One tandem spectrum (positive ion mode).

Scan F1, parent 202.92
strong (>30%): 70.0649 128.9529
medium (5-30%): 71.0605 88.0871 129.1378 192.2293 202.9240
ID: No annotation. It comes off at 1046 s.

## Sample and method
Source: Homo sapiens
Mass spectrometer: Q Exactive
Extract: chloroform/methanol/water (1:3:1)
Material: urine
Clinical group: resistant hypertension patients
Smoking: Smoker
Method: pHILIC, Q Exactive, positive mode MS/MS
Project: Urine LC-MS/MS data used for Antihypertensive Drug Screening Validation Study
